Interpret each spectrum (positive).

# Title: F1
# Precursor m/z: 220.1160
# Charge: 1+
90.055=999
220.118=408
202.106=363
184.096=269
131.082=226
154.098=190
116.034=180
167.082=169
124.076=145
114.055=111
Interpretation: [M+H]+ of C9H17NO5; a weak lead is pantothenic acid, CC(C)(CO)C(O)C(=O)NCCC(=O)O or something close to it. Retention time: 0.6 min.
Annotated peaks: m/z 90.055 C3H8NO2+ (C6H10O3 lost); m/z 114.055 C5H8NO2+ (C4H10O3 lost); m/z 116.034 C4H6NO3+ (C5H12O2 lost); m/z 124.076 C7H10NO+ (C2H8O4 lost); m/z 184.096 C9H14NO3+ (2 H2O lost); m/z 220.118 C9H18NO5+ precursor

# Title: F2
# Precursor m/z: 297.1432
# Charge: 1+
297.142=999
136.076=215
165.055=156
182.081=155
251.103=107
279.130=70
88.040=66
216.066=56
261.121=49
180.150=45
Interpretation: Mass differences fit 2 H2O to 261.121. Fragments with one fitting formula: 136.076 C8H10NO+, 88.040 C3H6NO2+. Retention time: 0.6 min.

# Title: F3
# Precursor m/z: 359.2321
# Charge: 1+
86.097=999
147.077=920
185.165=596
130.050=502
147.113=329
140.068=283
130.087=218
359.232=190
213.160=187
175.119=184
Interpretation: Fragments with one fitting formula: 147.113 C6H15N2O2+, 147.077 C5H11N2O3+, 130.087 C6H12NO2+, 130.050 C5H8NO3+, 86.097 C5H12N+. Retention time: 0.7 min.

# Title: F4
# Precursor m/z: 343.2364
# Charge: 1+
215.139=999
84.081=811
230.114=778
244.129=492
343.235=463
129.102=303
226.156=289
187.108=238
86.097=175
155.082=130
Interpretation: Fragments with one fitting formula: 129.102 C6H13N2O+, 86.097 C5H12N+, 84.081 C5H10N+. Retention time: 0.7 min.

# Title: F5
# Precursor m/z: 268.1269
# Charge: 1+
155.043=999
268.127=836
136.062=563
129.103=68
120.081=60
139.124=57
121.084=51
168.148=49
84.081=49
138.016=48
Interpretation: Likely formula C10H19N3O4 ([M+Na]+, ion C10H19N3NaO4+). Retention time: 0.8 min.
Annotated peaks: m/z 84.081 C5H10N+ (C5H9N2NaO4 lost); m/z 120.081 C8H10N+ (C2H9N2NaO4 lost); m/z 129.103 C6H13N2O+ (C4H6NNaO3 lost); m/z 138.016 C4H5NNaO3+ (C6H14N2O lost); m/z 139.124 C8H15N2+ (C2H4NNaO4 lost); m/z 155.043 C4H8N2NaO3+ (C6H11NO lost); m/z 168.148 C7H19N3Na+ (C3O4 lost); m/z 268.127 C10H19N3NaO4+ precursor
Ranked candidates for C10H19N3O4 [M+Na]+: 9% Ile-Asn, CCC(C)C(N)C(=O)NC(CC(N)=O)C(=O)O; 5% leucylasparagine, CC(C)CC(N)C(=O)NC(CC(N)=O)C(=O)O; 86% not listed

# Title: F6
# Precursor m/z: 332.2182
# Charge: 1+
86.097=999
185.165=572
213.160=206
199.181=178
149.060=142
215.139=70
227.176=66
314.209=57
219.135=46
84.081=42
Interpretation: [M+H]+ of C15H29N3O5; a weak lead is Leu-Val-Thr, CC(C)CC(N)C(=O)NC(C(=O)NC(C(=O)O)C(C)O)C(C)C or something close to it. Class: Polypeptides. Retention time: 1.1 min.
Annotated peaks: m/z 84.081 C5H10N+; m/z 86.097 C5H12N+; m/z 149.060 C9H9O2+ (C6H21N3O3 lost); m/z 185.165 C10H21N2O+ (C5H9NO4 lost); m/z 199.181 C11H23N2O+ (C4H7NO4 lost); m/z 213.160 C11H21N2O2+ (C4H9NO3 lost); m/z 215.139 C10H19N2O3+ (C5H11NO2 lost); m/z 219.135 C9H19N2O4+ (C6H11NO lost); m/z 227.176 C12H23N2O2+ (C3H7NO3 lost); m/z 314.209 C15H28N3O4+ (H2O lost)
Ranked candidates for C15H29N3O5 [M+H]+: 9% Leu-Val-Thr, CC(C)CC(N)C(=O)NC(C(=O)NC(C(=O)O)C(C)O)C(C)C; 5% Val-Leu-Thr, CC(C)CC(NC(=O)C(N)C(C)C)C(=O)NC(C(=O)O)C(C)O; 4% Ile-Val-Thr, CCC(C)C(N)C(=O)NC(C(=O)NC(C(=O)O)C(C)O)C(C)C; 82% not listed

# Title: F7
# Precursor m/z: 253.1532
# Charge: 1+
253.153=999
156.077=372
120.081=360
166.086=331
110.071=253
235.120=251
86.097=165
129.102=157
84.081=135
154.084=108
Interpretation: Likely formula C11H22N2O3 ([M+Na]+, ion C11H22N2NaO3+). Retention time: 1.5 min.
Annotated peaks: m/z 84.081 C5H10N+ (C6H12NNaO3 lost); m/z 86.097 C5H12N+ (C6H10NNaO3 lost); m/z 120.081 C8H10N+ (C3H12NNaO3 lost); m/z 129.102 C6H13N2O+ (C5H9NaO2 lost); m/z 154.084 C6H13NNaO2+ (C5H9NO lost); m/z 166.086 C9H12NO2+ (C2H10NNaO lost); m/z 253.153 C11H22N2NaO3+ precursor

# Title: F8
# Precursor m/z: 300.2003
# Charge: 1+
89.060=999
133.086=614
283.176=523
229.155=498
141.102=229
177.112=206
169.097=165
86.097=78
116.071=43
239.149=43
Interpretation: Likely Hexaethylene glycol, OCCOCCOCCOCCOCCOCCO (C12H26O7, [M+NH4]+). Class: Organooxygen compounds. Retention time: 1.6 min.
Annotated peaks: m/z 89.060 C4H9O2+ (piece *CCOCCO); m/z 133.086 C6H13O3+ (piece *CCOCCOCCO); m/z 239.149 C10H23O6+ (piece *OCCOCCOCCOCCOCCO); m/z 283.176 C12H27O7+ (NH3 lost)
Ranked candidates for C12H26O7 [M+NH4]+: 81% Hexaethylene glycol, OCCOCCOCCOCCOCCOCCO; 19% not listed

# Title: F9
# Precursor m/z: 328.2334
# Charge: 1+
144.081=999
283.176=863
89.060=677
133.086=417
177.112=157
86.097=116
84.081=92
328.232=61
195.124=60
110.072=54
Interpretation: Best ion formula, uncertain: C14H34NO7+. Retention time: 1.6 min.
Annotated peaks: m/z 89.060 C4H9O2+; m/z 133.086 C6H13O3+ (C8H21NO4 lost); m/z 177.112 C8H17O4+ (C6H17NO3 lost); m/z 195.124 C8H19O5+ (C6H15NO2 lost); m/z 283.176 C12H27O7+ (C2H7N lost); m/z 328.232 C14H34NO7+ precursor

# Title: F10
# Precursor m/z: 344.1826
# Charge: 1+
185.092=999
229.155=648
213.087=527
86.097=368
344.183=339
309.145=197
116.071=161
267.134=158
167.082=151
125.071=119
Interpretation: [M+H]+ of C15H25N3O6; a weak lead is Asp-Pro-Ile, CCC(C)C(NC(=O)C1CCCN1C(=O)C(N)CC(=O)O)C(=O)O or something close to it. Retention time: 1.7 min.
Annotated peaks: m/z 86.097 C5H12N+; m/z 116.071 C5H10NO2+; m/z 125.071 C6H9N2O+; m/z 167.082 C8H11N2O2+ (C7H15NO4 lost); m/z 185.092 C8H13N2O3+ (C7H13NO3 lost); m/z 213.087 C9H13N2O4+ (C6H13NO2 lost); m/z 229.155 C11H21N2O3+ (C4H5NO3 lost); m/z 267.134 C13H19N2O4+ (C2H7NO2 lost); m/z 309.145 C15H21N2O5+ (H2O + NH3 lost); m/z 344.183 C15H26N3O6+ precursor
Ranked candidates for C15H25N3O6 [M+H]+: 34% Asp-Pro-Ile, CCC(C)C(NC(=O)C1CCCN1C(=O)C(N)CC(=O)O)C(=O)O; 16% Asp-Pro-Leu, CC(C)CC(NC(=O)C1CCCN1C(=O)C(N)CC(=O)O)C(=O)O; 50% not listed

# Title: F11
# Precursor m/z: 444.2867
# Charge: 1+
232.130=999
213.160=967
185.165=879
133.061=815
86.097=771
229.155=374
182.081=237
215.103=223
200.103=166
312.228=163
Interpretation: Formula candidates: C25H38N3O4+, score 0.64. Top candidate: [M+H]+ of C25H37N3O4. Under C25H38N3O4+: main product ions: 312.228 C16H30N3O3+, 232.130 C9H18N3O4+, 229.155 C11H21N2O3+, 215.103 C9H15N2O4+, 213.160 C11H21N2O2+, 200.103 C8H14N3O3+, 185.165 C10H21N2O+, 182.081 C9H12NO3+, 133.061 C4H9N2O3+, 86.097 C5H12N+. Retention time: 1.8 min.

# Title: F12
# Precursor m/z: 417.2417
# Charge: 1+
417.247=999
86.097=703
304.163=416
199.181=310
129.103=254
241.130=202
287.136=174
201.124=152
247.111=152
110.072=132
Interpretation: Fragments with one fitting formula: 129.103 C6H13N2O+, 110.072 C5H8N3+, 86.097 C5H12N+. Retention time: 1.9 min.

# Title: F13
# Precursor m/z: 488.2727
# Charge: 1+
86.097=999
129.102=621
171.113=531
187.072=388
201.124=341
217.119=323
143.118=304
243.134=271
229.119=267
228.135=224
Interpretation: Best ion formula, uncertain: C21H38N5O8+. A better scan would help confirm this. Retention time: 1.9 min.
Annotated peaks: m/z 86.097 C5H12N+; m/z 129.102 C6H13N2O+; m/z 143.118 C7H15N2O+; m/z 171.113 C8H15N2O2+; m/z 187.072 C7H11N2O4+; m/z 201.124 C9H17N2O3+; m/z 217.119 C9H17N2O4+; m/z 228.135 C10H18N3O3+; m/z 229.119 C10H17N2O4+; m/z 243.134 C11H19N2O4+

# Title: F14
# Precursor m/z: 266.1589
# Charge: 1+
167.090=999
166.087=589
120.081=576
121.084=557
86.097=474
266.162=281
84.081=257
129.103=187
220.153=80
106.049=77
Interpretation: Likely formula C14H20N2O3 ([M+H]+, ion C14H21N2O3+). The selected precursor is its M+1 isotope peak. Retention time: 1.9 min.

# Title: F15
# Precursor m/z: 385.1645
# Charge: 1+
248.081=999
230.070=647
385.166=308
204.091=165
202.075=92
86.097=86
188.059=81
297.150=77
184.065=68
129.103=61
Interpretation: Fragments with one fitting formula: 129.103 C6H13N2O+, 86.097 C5H12N+. Retention time: 1.9 min.

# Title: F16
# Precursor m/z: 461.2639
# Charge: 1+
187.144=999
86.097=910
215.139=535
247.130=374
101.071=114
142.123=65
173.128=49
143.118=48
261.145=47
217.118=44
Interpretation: Fragments with one fitting formula: 142.123 C8H16NO+, 101.071 C4H9N2O+, 86.097 C5H12N+. Retention time: 2.0 min.

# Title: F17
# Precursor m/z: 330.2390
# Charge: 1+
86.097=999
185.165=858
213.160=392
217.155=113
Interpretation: [M+H]+ of C16H31N3O4; a weak lead is Ile-Val-Val, CCC(C)C(N)C(=O)NC(C(=O)NC(C(=O)O)C(C)C)C(C)C or something close to it. Class: Polypeptides. Retention time: 2.1 min.
Annotated peaks: m/z 86.097 C5H12N+; m/z 185.165 C10H21N2O+ (C6H11NO3 lost); m/z 213.160 C11H21N2O2+ (C5H11NO2 lost); m/z 217.155 C10H21N2O3+ (C6H11NO lost)
Ranked candidates for C16H31N3O4 [M+H]+: 22% Ile-Val-Val, CCC(C)C(N)C(=O)NC(C(=O)NC(C(=O)O)C(C)C)C(C)C; 19% Leu-Val-Val, CC(C)CC(N)C(=O)NC(C(=O)NC(C(=O)O)C(C)C)C(C)C; 3% Val-Leu-Val, CC(C)CC(NC(=O)C(N)C(C)C)C(=O)NC(C(=O)O)C(C)C; 56% not listed

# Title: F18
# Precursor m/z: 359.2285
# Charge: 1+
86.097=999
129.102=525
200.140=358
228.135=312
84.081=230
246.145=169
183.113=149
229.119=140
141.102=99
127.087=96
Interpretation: [M+H]+ of C16H30N4O5; a weak lead is Leu-Asn-Ile, CCC(C)C(NC(=O)C(CC(N)=O)NC(=O)C(N)CC(C)C)C(=O)O or something close to it. Retention time: 2.3 min.
Annotated peaks: m/z 84.081 C5H10N+; m/z 86.097 C5H12N+; m/z 127.087 C6H11N2O+; m/z 129.102 C6H13N2O+; m/z 141.102 C7H13N2O+; m/z 183.113 C9H15N2O2+ (C7H16N2O3 lost); m/z 200.140 C9H18N3O2+ (C7H13NO3 lost); m/z 228.135 C10H18N3O3+ (C6H13NO2 lost); m/z 229.119 C10H17N2O4+ (C6H14N2O lost); m/z 246.145 C10H20N3O4+ (C6H11NO lost)
Ranked candidates for C16H30N4O5 [M+H]+: 17% Leu-Asn-Ile, CCC(C)C(NC(=O)C(CC(N)=O)NC(=O)C(N)CC(C)C)C(=O)O; 12% Ile-Asn-Ile, CCC(C)C(N)C(=O)NC(CC(N)=O)C(=O)NC(C(=O)O)C(C)CC; 7% Ile-Asn-Leu, CCC(C)C(N)C(=O)NC(CC(N)=O)C(=O)NC(CC(C)C)C(=O)O; 6% Leu-Asn-Leu, CC(C)CC(N)C(=O)NC(CC(N)=O)C(=O)NC(CC(C)C)C(=O)O; 58% not listed

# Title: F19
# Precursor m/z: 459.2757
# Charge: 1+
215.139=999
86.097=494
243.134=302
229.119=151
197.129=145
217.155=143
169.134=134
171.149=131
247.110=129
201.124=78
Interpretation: Fragments with one fitting formula: 171.149 C9H19N2O+, 169.134 C9H17N2O+, 86.097 C5H12N+. Retention time: 2.3 min.

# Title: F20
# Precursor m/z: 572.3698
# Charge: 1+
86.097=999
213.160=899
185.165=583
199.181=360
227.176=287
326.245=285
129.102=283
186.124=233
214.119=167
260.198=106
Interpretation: Fragments with one fitting formula: 129.102 C6H13N2O+, 86.097 C5H12N+. Retention time: 2.6 min.

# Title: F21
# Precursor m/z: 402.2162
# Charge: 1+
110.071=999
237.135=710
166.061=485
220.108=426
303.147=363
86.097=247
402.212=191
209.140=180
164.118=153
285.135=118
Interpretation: Likely CC(C)C(N)C(=O)NC(Cc1cnc[nH]1)C(=O)NC(Cc1ccccc1)C(=O)O or a close isomer (C20H27N5O4, [M+H]+). Retention time: 2.6 min.
Annotated peaks: m/z 86.097 C5H12N+; m/z 110.071 C5H8N3+; m/z 164.118 C9H14N3+; m/z 166.061 C7H8N3O2+; m/z 209.140 C10H17N4O+ (C10H11NO3 lost); m/z 220.108 C11H14N3O2+ (C9H14N2O2 lost); m/z 237.135 C11H17N4O2+ (C9H11NO2 lost); m/z 285.135 C15H17N4O2+ (C5H11NO2 lost); m/z 402.212 C20H28N5O4+ precursor
Ranked candidates for C20H27N5O4 [M+H]+: 74% CC(C)C(N)C(=O)NC(Cc1cnc[nH]1)C(=O)NC(Cc1ccccc1)C(=O)O; 26% not listed

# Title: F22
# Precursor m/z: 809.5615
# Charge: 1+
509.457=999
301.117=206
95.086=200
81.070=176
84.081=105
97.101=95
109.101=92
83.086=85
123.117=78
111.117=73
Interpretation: Likely formula C41H81N2O11P ([M+H]+, ion C41H82N2O11P+). Class: Glycerophospholipids. Retention time: 5.2 min.
Annotated peaks: m/z 81.070 C6H9+; m/z 83.086 C6H11+; m/z 84.081 C5H10N+; m/z 95.086 C7H11+; m/z 97.101 C7H13+; m/z 109.101 C8H13+; m/z 111.117 C8H15+; m/z 123.117 C9H15+; m/z 301.117 C9H22N2O7P+; m/z 509.457 C32H61O4+
Ranked candidates for C41H81N2O11P [M+H]+: 29% CCCCCCCCCCCCCCC(=O)OCC(COP(=O)(O)OCC(O)COC(=O)C(N)CCCCN)OC(=O)CCCCCCCCCCCCC; 13% CCCCCCCCCCCCCCC(=O)OC(COC(=O)CCCCCCCCCCCCC)COP(=O)(O)OCC(O)COC(=O)C(N)CCCCN (in silico); 58% not listed

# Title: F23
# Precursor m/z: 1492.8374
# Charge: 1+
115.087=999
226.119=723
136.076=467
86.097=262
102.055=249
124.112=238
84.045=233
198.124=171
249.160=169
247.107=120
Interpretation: Likely formula C74H114N12O20 ([M+H]+, ion C74H115N12O20+). The selected precursor is its M+1 isotope peak. Retention time: 5.2 min.

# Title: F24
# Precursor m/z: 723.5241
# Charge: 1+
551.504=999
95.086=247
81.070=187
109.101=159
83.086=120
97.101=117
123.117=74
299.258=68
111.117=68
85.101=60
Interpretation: Fragments with one fitting formula: 123.117 C9H15+, 111.117 C8H15+, 109.101 C8H13+, 97.101 C7H13+, 95.086 C7H11+, 85.101 C6H13+, 83.086 C6H11+, 81.070 C6H9+. Formula candidates: C38H75O12+, score 0.38. Retention time: 5.3 min.

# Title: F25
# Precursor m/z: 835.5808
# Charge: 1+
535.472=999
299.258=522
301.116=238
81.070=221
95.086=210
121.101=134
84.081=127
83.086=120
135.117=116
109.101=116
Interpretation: Fragments with one fitting formula: 135.117 C10H15+, 121.101 C9H13+, 109.101 C8H13+, 95.086 C7H11+, 84.081 C5H10N+, 83.086 C6H11+, 81.070 C6H9+. Retention time: 5.4 min.

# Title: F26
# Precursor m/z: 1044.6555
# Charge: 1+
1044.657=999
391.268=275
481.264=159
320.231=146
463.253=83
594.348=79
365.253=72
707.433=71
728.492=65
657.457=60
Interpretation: [M+Na]+ of C52H91N7O13; a weak lead is CC(C)CCCCCCCCCC1CC(=O)NC(CC(=O)O)C(=O)NC(CC(C)C)C(=O)NC(CC(C)C)C(=O)NC(C(C)C)C(=O)NC(C(C)C)C(=O)NC(CCC(=O)O)C(=O)NC(CC(C)C)C(=O)O1 or something close to it. Class: Peptidomimetics. Retention time: 5.7 min.
Annotated peaks: m/z 320.231 C16H31N3NaO2+; m/z 1044.657 C52H91N7NaO13+ precursor
Ranked candidates for C52H91N7O13 [M+Na]+: 7% CCC(C)CCCCCCCC1CC(=O)NC(CCC(=O)O)C(=O)NC(CC(C)C)C(=O)NC(CC(C)C)C(=O)NC(C(C)C)C(=O)NC(CC(=O)O)C(=O)NC(CC(C)C)C(=O)NC(CC(C)C)C(=O)O1; 5% CCC(C)C1NC(=O)C(CC(C)C)NC(=O)C(CC(=O)O)NC(=O)C(C(C)C)NC(=O)C(CC(C)C)NC(=O)C(CC(C)C)NC(=O)C(CCC(=O)O)NC(=O)CC(CCCCCCCCC(C)C)OC1=O; 4% Surfactin B, CC(C)CCCCCCCCC1CC(=O)NC(CCC(=O)O)C(=O)NC(CC(C)C)C(=O)NC(CC(C)C)C(=O)NC(C(C)C)C(=O)NC(CC(=O)O)C(=O)NC(CC(C)C)C(=O)NC(CC(C)C)C(=O)O1; 3% CC(C)CCCCCCCCCC1CC(=O)NC(CC(=O)O)C(=O)NC(CC(C)C)C(=O)NC(CC(C)C)C(=O)NC(C(C)C)C(=O)NC(C(C)C)C(=O)NC(CCC(=O)O)C(=O)NC(CC(C)C)C(=O)O1; 81% not listed

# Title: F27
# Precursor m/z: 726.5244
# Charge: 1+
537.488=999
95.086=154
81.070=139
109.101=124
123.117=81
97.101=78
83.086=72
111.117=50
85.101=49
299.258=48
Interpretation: Likely formula C37H73O10P ([M+NH4]+, ion C37H77NO10P+). Retention time: 6.2 min.
Annotated peaks: m/z 81.070 C6H9+; m/z 83.086 C6H11+; m/z 85.101 C6H13+; m/z 95.086 C7H11+; m/z 97.101 C7H13+; m/z 109.101 C8H13+; m/z 111.117 C8H15+; m/z 123.117 C9H15+; m/z 299.258 C18H35O3+; m/z 537.488 C34H65O4+ (C3H12NO6P lost)

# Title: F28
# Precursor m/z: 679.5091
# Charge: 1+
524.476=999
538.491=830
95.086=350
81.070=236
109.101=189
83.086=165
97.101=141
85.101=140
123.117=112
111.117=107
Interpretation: Ion formula C36H73NO8P+; adduct and structure open. The selected precursor is its M+1 isotope peak. Retention time: 6.4 min.

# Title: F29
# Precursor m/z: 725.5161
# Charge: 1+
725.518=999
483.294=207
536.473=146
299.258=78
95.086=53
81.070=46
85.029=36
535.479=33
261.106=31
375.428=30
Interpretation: Likely formula C39H74O10 ([M+Na]+, ion C39H74NaO10+). Retention time: 6.9 min.
Annotated peaks: m/z 81.070 C6H9+; m/z 85.029 C4H5O2+; m/z 95.086 C7H11+; m/z 299.258 C18H35O3+; m/z 483.294 C24H44NaO8+; m/z 725.518 C39H74NaO10+ precursor
Ranked candidates for C39H74O10 [M+Na]+: 9% GGL.4, CCC(C)CCCCCCCCCCC(=O)OCC(COC1OC(C(O)CO)C(O)C1O)OC(=O)CCCCCCCCCCC(C)CC; 4% CC(C)CCCCCCCCCCCC(=O)OCC(COC1OC(C(O)CO)C(O)C1O)OC(=O)CCCCCCCCCCCC(C)C (in silico); 4% CCCCCCCCCCCCCCC(=O)OCC(COC1OC(C(O)CO)C(O)C1O)OC(=O)CCCCCCCCCCCCCC (in silico); 83% not listed

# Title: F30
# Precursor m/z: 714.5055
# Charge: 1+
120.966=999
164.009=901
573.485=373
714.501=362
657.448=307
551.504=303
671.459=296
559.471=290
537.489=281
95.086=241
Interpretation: Ion formula C37H74NNaO8P+; adduct and structure open. Retention time: 7.0 min.
Annotated peaks: m/z 95.086 C7H11+; m/z 164.009 C2H8NNaO4P+; m/z 537.489 C34H65O4+ (C3H9NNaO4P lost); m/z 573.485 C35H66NaO4+ (C2H8NO4P lost); m/z 657.448 C34H67NaO8P+ (C3H7N lost); m/z 714.501 C37H74NNaO8P+ precursor

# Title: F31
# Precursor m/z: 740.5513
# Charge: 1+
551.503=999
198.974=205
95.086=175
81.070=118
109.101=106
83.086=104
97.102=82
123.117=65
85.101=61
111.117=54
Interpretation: Fragments with one fitting formula: 123.117 C9H15+, 111.117 C8H15+, 109.101 C8H13+, 97.102 C7H13+, 95.086 C7H11+, 85.101 C6H13+, 83.086 C6H11+, 81.070 C6H9+. Formula candidates: C38H78NO12+, score 0.35. Retention time: 7.1 min.

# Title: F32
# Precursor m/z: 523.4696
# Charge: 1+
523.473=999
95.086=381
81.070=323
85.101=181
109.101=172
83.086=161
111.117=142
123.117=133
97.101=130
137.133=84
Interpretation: Best ion formula, uncertain: C33H63O4+. Retention time: 7.3 min.
Annotated peaks: m/z 81.070 C6H9+; m/z 83.086 C6H11+; m/z 85.101 C6H13+; m/z 95.086 C7H11+; m/z 97.101 C7H13+; m/z 109.101 C8H13+; m/z 111.117 C8H15+; m/z 123.117 C9H15+; m/z 137.133 C10H17+; m/z 523.473 C33H63O4+ precursor

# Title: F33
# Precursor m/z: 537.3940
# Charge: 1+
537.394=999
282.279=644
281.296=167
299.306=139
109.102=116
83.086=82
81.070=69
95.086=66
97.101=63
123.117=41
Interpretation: Formula candidates: C27H57N2O6S+, score 0.83. Under C27H57N2O6S+: peaks explained: 299.306 C18H39N2O+, 282.279 C18H36NO+, 281.296 C18H37N2+, 123.117 C9H15+, 109.102 C8H13+, 97.101 C7H13+, 95.086 C7H11+, 83.086 C6H11+, 81.070 C6H9+. Retention time: 7.5 min.

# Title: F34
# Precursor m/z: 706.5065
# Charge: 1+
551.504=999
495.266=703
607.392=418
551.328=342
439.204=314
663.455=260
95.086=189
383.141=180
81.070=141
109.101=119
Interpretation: Fragments with one fitting formula: 109.101 C8H13+, 95.086 C7H11+, 81.070 C6H9+. Retention time: 7.6 min.

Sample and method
Organism or sample type: Bacillus subtilis
Acquired on: Q Exactive
Study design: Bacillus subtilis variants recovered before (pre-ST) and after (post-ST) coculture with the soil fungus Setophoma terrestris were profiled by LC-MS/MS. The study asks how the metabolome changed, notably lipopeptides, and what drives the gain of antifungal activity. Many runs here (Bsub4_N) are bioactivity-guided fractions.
Dataset: Bacillus-Fungus interaction IV
MassIVE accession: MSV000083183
